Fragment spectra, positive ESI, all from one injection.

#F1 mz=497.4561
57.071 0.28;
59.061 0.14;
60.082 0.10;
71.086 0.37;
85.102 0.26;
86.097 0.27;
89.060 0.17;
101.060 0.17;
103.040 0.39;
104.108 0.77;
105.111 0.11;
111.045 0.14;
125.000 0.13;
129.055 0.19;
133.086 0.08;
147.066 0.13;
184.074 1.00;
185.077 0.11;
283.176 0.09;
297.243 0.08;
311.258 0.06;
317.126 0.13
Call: Fragments with one fitting formula: 104.108 C5H14NO+, 103.040 C4H7O3+, 89.060 C4H9O2+, 86.097 C5H12N+, 85.102 C6H13+, 71.086 C5H11+, 60.082 C3H10N+, 59.061 C2H7N2+, 57.071 C4H9+. Commonly read as 104.108 (choline), 89.060 (polyethylene glycol unit), though other structures fit. No formula scored well. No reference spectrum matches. It comes off at 287 s.

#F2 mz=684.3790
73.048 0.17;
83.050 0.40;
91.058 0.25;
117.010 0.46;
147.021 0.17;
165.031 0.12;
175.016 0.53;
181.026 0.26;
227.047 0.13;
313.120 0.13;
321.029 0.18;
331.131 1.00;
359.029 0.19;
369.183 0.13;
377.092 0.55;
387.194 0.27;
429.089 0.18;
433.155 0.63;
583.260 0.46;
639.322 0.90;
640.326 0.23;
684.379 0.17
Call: Neutral losses: C2H7N to 639.322. No formula scored well. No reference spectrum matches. It comes off at 287 s.

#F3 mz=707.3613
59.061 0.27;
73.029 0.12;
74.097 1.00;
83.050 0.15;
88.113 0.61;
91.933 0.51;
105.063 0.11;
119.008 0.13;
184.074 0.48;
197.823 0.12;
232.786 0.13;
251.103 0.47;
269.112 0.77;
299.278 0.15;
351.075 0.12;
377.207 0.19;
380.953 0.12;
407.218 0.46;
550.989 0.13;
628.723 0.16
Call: Fragments with one fitting formula: 88.113 C5H14N+, 74.097 C4H12N+, 73.029 C3H5O2+, 59.061 C2H7N2+. No formula scored well. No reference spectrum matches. It comes off at 281 s.

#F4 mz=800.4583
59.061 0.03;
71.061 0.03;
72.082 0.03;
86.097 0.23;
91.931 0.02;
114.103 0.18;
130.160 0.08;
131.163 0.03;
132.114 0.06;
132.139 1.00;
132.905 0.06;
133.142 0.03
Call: Fragments with one fitting formula: 132.139 C7H18NO+, 132.114 C5H14N3O+, 130.160 C8H20N+, 86.097 C5H12N+. No formula scored well. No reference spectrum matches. It comes off at 292 s.

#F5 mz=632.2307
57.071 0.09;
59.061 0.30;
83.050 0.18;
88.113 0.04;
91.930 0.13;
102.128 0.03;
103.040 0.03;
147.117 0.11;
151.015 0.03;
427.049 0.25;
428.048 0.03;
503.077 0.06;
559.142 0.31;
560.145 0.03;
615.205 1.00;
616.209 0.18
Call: Neutral losses: NH3 to 615.205. Fragments with one fitting formula: 147.117 C11H15+, 59.061 C2H7N2+, 57.071 C4H9+. No formula scored well. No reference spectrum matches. It comes off at 283 s.

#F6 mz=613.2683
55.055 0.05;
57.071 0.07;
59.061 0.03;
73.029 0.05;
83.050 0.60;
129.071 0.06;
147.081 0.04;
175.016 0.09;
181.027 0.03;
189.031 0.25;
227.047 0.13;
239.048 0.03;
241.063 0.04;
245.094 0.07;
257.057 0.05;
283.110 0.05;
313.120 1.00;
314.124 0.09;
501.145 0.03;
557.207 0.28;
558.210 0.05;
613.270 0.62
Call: Neutral losses: C4H8 to 557.207. Fragments with one fitting formula: 129.071 C10H9+, 57.071 C4H9+. No formula scored well. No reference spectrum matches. It comes off at 290 s.

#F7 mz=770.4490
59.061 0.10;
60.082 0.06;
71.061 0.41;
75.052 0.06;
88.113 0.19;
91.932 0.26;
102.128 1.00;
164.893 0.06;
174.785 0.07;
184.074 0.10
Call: Fragments with one fitting formula: 102.128 C6H16N+, 88.113 C5H14N+, 71.061 C3H7N2+, 60.082 C3H10N+, 59.061 C2H7N2+. No formula scored well. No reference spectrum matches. It comes off at 282 s.

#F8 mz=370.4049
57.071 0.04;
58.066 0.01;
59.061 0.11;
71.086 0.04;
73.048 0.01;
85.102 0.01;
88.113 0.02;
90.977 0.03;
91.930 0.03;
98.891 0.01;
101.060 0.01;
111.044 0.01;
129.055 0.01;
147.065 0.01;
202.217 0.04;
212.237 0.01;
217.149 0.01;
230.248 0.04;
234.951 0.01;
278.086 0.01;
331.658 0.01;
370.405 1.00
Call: Best ion formula, uncertain: C24H52NO+. It comes off at 289 s.

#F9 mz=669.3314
55.055 0.06 [C4H7+];
57.071 0.13 [C4H9+];
83.050 0.74 [C5H7O+];
129.070 0.05 [C10H9+];
147.080 0.03;
147.117 0.14 [C11H15+];
175.016 0.11 [C6H8O4P+];
181.026 1.00 [C5H10O5P+];
189.032 0.34 [C7H10O4P+];
227.047 0.22 [C10H12O4P+];
241.062 0.08 [C11H14O4P+];
245.094 0.10 [C11H18O4P+];
257.057 0.04;
283.110 0.13 [C14H20O4P+];
313.120 0.48 [C15H22O5P+];
314.124 0.05;
369.183 0.56 [C19H30O5P+];
370.187 0.05;
557.207 0.20 [C26H39O9P2+];
613.270 0.46 [C30H47O9P2+];
614.272 0.08;
669.332 0.89 [C34H55O9P2+ precursor]
Call: Ion C34H55O9P2+, likely [M+H]+ of C34H54O9P2; structure open. It comes off at 288 s.
Candidates for C34H54O9P2 [M+H]+, with the chance of each: 0.19 COP(=O)(OCC1(CO)COP(=O)(Oc2ccc(C(C)(C)C)cc2C(C)(C)C)OC1)Oc1ccc(C(C)(C)C)cc1C(C)(C)C (in silico); 0.81 something else

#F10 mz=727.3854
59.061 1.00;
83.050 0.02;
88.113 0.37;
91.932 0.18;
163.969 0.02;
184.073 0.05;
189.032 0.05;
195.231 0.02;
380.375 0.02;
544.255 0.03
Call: Fragments with one fitting formula: 88.113 C5H14N+, 59.061 C2H7N2+. No formula scored well. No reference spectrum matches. It comes off at 282 s.

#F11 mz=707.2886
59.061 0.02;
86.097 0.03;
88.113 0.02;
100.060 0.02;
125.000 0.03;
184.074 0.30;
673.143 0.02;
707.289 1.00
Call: Fragments with one fitting formula: 88.113 C5H14N+, 86.097 C5H12N+, 59.061 C2H7N2+. No formula scored well. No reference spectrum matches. It comes off at 291 s.

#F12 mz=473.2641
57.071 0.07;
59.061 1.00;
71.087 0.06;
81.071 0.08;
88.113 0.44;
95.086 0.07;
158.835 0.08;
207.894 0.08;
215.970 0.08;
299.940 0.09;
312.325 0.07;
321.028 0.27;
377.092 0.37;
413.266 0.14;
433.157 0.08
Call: Fragments with one fitting formula: 95.086 C7H11+, 88.113 C5H14N+, 81.071 C6H9+, 71.087 C5H11+, 59.061 C2H7N2+, 57.071 C4H9+. No formula scored well. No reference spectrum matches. It comes off at 282 s.

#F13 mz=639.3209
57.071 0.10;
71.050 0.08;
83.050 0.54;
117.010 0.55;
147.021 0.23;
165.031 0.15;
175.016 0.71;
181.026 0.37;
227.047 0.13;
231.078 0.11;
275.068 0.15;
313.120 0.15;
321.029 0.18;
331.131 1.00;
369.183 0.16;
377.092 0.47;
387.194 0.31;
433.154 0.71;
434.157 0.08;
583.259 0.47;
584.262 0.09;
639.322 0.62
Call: Neutral losses: C4H8 to 583.259. Fragments with one fitting formula: 57.071 C4H9+. No formula scored well. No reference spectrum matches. It comes off at 286 s.

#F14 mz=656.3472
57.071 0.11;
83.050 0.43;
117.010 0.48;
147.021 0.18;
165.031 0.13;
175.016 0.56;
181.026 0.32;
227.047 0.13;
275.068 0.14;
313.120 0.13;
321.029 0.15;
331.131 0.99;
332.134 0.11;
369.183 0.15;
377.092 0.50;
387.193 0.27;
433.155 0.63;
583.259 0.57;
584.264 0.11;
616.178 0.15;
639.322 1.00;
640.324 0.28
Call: Neutral losses: NH3 to 639.322. Fragments with one fitting formula: 57.071 C4H9+. Ranked ion formulas (unconfirmed): C33H56NO8P2+ (94% of fragment height). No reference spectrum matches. It comes off at 286 s.

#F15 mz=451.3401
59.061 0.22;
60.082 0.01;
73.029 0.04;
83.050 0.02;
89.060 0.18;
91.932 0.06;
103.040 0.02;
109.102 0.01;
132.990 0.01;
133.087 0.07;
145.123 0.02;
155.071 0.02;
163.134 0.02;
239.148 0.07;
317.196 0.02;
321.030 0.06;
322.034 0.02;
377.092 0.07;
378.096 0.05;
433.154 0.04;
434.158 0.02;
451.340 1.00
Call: Fragments with one fitting formula: 163.134 C8H19O3+, 109.102 C8H13+, 103.040 C4H7O3+, 89.060 C4H9O2+, 83.050 C5H7O+, 73.029 C3H5O2+, 60.082 C3H10N+, 59.061 C2H7N2+. Commonly read as 89.060 (polyethylene glycol unit), though other structures fit. No formula scored well. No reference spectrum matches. It comes off at 289 s.

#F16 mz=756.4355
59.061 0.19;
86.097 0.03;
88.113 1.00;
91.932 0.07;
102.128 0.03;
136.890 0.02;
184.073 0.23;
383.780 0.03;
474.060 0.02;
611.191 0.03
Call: Fragments with one fitting formula: 88.113 C5H14N+, 59.061 C2H7N2+. No formula scored well. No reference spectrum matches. It comes off at 282 s.

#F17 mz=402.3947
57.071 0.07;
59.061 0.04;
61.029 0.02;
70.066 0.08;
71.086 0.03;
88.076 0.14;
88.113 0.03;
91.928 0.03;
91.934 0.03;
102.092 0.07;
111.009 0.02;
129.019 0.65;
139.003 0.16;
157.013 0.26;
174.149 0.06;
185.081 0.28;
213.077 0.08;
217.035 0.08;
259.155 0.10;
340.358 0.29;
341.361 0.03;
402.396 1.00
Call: Fragments with one fitting formula: 88.076 C4H10NO+, 70.066 C4H8N+, 59.061 C2H7N2+, 57.071 C4H9+. No formula scored well. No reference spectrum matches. It comes off at 289 s.

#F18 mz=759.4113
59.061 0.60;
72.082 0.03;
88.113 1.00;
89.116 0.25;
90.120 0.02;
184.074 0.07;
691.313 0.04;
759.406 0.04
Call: Fragments with one fitting formula: 88.113 C5H14N+, 59.061 C2H7N2+. No formula scored well. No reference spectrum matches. It comes off at 292 s.

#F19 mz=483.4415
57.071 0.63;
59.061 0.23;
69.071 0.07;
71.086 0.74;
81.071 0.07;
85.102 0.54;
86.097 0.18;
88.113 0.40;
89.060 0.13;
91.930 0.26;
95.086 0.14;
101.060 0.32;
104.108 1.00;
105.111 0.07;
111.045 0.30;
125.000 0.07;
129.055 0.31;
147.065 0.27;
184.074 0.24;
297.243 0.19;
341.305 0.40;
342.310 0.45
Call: Fragments with one fitting formula: 104.108 C5H14NO+, 95.086 C7H11+, 89.060 C4H9O2+, 88.113 C5H14N+, 86.097 C5H12N+, 85.102 C6H13+, 81.071 C6H9+, 71.086 C5H11+, 69.071 C5H9+, 59.061 C2H7N2+, 57.071 C4H9+. Commonly read as 104.108 (choline), though other structures fit. No formula scored well. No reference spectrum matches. It comes off at 289 s.

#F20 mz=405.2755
57.071 0.47 [C4H9+];
59.061 0.16;
67.055 0.16 [C5H7+];
69.071 0.17 [C5H9+];
71.086 0.50 [C5H11+];
73.029 0.05 [C3H5O2+];
81.071 0.38 [C6H9+];
82.990 0.27 [H4O3P+];
83.086 0.27 [C6H11+];
85.102 0.35 [C6H13+];
91.933 0.24;
95.086 0.41 [C7H11+];
97.102 0.22 [C7H13+];
109.102 0.27 [C8H13+];
111.117 0.06 [C8H15+];
123.117 0.16 [C9H15+];
129.019 0.19;
139.016 1.00 [C3H8O4P+];
157.014 0.05;
267.268 0.23 [C18H35O+];
280.703 0.05;
405.278 0.17 [C21H42O5P+ precursor]
Call: Best ion formula, uncertain: C21H42O5P+. It comes off at 281 s.
Candidates for C21H41O5P [M+H]+, with the chance of each: 0.17 CCCCCCCCCCCCCCCCCC(=O)OCC1COP(O)O1 (in silico); 0.83 something else

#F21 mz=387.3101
57.034 0.67 [C3H5O+];
57.071 0.42 [C4H9+];
59.061 0.15;
67.055 0.12 [C5H7+];
69.071 0.11 [C5H9+];
71.086 0.42 [C5H11+];
75.045 1.00 [C3H7O2+];
81.071 0.19 [C6H9+];
83.050 0.04 [C5H7O+];
83.086 0.24 [C6H11+];
85.102 0.28 [C6H13+];
89.060 0.14;
91.928 0.09;
91.934 0.09;
95.086 0.37 [C7H11+];
97.102 0.12 [C7H13+];
109.102 0.27 [C8H13+];
123.117 0.05 [C9H15+];
131.071 0.26 [C6H11O3+];
133.087 0.06;
239.237 0.28 [C16H31O+];
387.310 0.43 [C22H43O5+ precursor]
Call: Ion C22H43O5+, likely [M+H]+ of C22H42O5; structure open. It comes off at 291 s.

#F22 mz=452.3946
57.071 0.10 [C4H9+];
59.061 0.23;
71.086 0.12 [C5H11+];
73.029 0.14 [C3H5O2+];
81.071 0.03;
85.102 0.05 [C6H13+];
89.060 1.00;
91.927 0.06;
91.934 0.14;
103.040 0.23 [C4H7O3+];
133.086 0.52;
145.122 0.11 [C8H17O2+];
151.096 0.03;
155.071 0.15 [C8H11O3+];
163.133 0.14 [C8H19O3+];
177.112 0.03;
195.123 0.03;
239.149 0.93 [C10H23O6+];
240.152 0.05;
317.195 0.10;
407.338 0.04;
435.293 0.03
Call: [M+NH4]+ of C24H50O6; a weak lead is CCCCCCCCCCCCCCOCCOCCOCCOCCOCCO or something close to it. Likely class: Organooxygen compounds. It comes off at 293 s.
Candidates for C24H50O6 [M+NH4]+, with the chance of each: 0.57 CCCCCCCCCCCCCCOCCOCCOCCOCCOCCO; 0.43 something else

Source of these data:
Organism or sample type: Homo sapiens
Mass spectrometer: Q-Exactive
Preparation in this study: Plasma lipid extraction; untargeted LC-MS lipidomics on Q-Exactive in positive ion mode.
Material: plasma
Clinical group: early-stage lung cancer
Method: positive mode LC-MS, Q-Exactive
Dataset: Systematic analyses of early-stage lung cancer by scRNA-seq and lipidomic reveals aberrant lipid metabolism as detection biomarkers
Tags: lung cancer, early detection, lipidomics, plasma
